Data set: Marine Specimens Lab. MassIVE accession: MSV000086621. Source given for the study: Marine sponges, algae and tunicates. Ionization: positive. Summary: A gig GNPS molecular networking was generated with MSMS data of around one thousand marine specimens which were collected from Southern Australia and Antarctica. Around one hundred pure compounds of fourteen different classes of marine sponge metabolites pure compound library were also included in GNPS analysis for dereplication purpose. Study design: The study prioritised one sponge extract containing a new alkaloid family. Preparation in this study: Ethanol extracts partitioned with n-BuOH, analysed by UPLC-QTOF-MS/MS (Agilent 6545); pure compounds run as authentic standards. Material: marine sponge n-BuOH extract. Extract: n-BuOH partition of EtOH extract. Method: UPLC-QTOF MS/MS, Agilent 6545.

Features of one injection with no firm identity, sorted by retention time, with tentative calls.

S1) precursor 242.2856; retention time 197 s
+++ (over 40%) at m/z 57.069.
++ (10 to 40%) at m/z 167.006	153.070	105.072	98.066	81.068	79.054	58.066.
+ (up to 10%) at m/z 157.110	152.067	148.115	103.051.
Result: Composition C16H36N+; not identified further. A better scan would help confirm this. (p = 0.96).
Assigned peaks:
m/z 58.066 C3H8N+
m/z 57.069 C4H9+

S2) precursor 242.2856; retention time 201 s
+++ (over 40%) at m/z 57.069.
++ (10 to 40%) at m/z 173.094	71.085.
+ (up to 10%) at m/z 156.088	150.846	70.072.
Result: Best ion formula, uncertain: C16H36N+. (p = 0.71).
Assigned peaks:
m/z 71.085 C5H11+
m/z 57.069 C4H9+

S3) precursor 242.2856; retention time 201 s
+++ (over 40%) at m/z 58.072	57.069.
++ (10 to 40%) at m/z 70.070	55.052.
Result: Best ion formula, uncertain: C16H36N+. Class: Organonitrogen compounds. A better scan would help confirm this. (p = 0.89).
Assigned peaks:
m/z 57.069 C4H9+

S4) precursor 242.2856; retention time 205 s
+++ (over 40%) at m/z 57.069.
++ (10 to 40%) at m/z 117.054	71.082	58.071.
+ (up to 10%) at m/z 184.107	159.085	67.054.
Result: Best ion formula, uncertain: C16H36N+. Class: Organonitrogen compounds. A better scan would help confirm this. (p = 0.90).
Assigned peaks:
m/z 57.069 C4H9+

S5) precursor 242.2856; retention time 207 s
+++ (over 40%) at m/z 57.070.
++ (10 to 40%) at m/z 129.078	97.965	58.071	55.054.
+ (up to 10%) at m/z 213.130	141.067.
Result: Best ion formula, uncertain: C16H36N+. A better scan would help confirm this. (p = 0.88).
Assigned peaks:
m/z 57.070 C4H9+
m/z 55.054 C4H7+

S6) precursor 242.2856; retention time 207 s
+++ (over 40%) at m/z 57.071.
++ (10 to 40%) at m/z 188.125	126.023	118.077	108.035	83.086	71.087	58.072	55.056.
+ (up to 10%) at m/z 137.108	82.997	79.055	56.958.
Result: Best ion formula, uncertain: C16H36N+. (p = 0.73).
Assigned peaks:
m/z 83.086 C6H11+
m/z 71.087 C5H11+
m/z 57.071 C4H9+

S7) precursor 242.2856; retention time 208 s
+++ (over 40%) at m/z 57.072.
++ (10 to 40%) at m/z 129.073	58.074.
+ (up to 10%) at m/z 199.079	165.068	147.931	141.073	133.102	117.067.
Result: Composition C16H36N+; not identified further. A better scan would help confirm this. Some main peaks are unassigned, so the spectrum may be mixed.

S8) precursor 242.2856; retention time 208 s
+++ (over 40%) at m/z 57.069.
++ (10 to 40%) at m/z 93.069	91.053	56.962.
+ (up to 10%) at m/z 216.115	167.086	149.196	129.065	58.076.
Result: Best ion formula, uncertain: C16H36N+. A better scan would help confirm this. (p = 0.55).
Assigned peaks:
m/z 57.069 C4H9+

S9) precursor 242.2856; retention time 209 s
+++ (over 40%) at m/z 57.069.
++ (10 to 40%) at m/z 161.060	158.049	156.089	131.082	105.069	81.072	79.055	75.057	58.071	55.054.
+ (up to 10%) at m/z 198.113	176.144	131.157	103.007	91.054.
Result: Composition C16H36N+; not identified further. A better scan would help confirm this.

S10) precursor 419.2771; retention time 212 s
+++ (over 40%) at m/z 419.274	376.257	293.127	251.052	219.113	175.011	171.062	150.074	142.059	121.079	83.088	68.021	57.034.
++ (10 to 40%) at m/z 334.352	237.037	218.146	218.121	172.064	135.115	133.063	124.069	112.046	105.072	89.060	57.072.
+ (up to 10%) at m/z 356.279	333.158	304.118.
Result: Best ion formula, uncertain: C23H40NaO5+. This ion alone may not settle the call. Some main peaks are unassigned, so the spectrum may be mixed.

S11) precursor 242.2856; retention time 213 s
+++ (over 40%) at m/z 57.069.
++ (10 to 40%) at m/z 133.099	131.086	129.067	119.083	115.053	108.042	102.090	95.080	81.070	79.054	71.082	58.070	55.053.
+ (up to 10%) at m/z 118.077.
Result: Composition C16H36N+; not identified further. A better scan would help confirm this. Some main peaks are unassigned, so the spectrum may be mixed.

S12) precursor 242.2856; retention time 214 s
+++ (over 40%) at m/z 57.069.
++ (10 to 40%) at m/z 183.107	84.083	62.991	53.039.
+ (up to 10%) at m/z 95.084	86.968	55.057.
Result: Composition C16H36N+; not identified further. A better scan would help confirm this. (p = 0.93).
Assigned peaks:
m/z 57.069 C4H9+

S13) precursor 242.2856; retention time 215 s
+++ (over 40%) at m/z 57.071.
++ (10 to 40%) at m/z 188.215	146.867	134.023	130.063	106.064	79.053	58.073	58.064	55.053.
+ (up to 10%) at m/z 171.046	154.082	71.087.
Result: Best ion formula, uncertain: C16H36N+. A better scan would help confirm this. (p = 0.84).
Assigned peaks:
m/z 71.087 C5H11+
m/z 58.064 C3H8N+
m/z 57.071 C4H9+
m/z 55.053 C4H7+

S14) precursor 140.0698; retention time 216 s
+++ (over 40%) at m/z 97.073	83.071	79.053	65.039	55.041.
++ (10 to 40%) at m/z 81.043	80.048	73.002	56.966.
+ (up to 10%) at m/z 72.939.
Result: Ion C7H10NO2+, likely [M+H]+ of C7H9NO2; structure open. Some main peaks are unassigned, so the spectrum may be mixed.

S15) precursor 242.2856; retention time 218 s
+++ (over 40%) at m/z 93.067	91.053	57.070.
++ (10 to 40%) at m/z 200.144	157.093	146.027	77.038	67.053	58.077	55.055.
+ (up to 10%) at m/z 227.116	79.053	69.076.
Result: Composition C16H36N+; not identified further. A better scan would help confirm this.

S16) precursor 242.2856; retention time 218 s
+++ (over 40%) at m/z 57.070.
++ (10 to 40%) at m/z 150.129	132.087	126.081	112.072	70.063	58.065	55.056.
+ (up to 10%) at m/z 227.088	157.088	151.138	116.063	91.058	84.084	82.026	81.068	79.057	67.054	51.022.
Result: Composition C16H36N+; not identified further. Class: Organonitrogen compounds. A better scan would help confirm this. (p = 0.96).
Assigned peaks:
m/z 58.065 C3H8N+
m/z 57.070 C4H9+

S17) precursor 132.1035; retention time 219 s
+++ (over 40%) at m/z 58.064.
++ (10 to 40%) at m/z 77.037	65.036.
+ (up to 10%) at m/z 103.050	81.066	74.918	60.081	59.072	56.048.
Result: By mass alone: 60.081 C3H10N+.

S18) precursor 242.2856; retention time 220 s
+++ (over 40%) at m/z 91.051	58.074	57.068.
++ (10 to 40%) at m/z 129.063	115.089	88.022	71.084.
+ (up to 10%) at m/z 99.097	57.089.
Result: Composition C16H36N+; not identified further. A better scan would help confirm this. Some main peaks are unassigned, so the spectrum may be mixed.

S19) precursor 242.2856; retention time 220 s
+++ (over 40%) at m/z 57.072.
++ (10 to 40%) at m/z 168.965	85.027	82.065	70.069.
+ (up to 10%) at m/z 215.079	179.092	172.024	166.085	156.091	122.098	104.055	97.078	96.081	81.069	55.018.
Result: Composition C16H36N+; not identified further. A better scan would help confirm this. Some main peaks are unassigned, so the spectrum may be mixed.
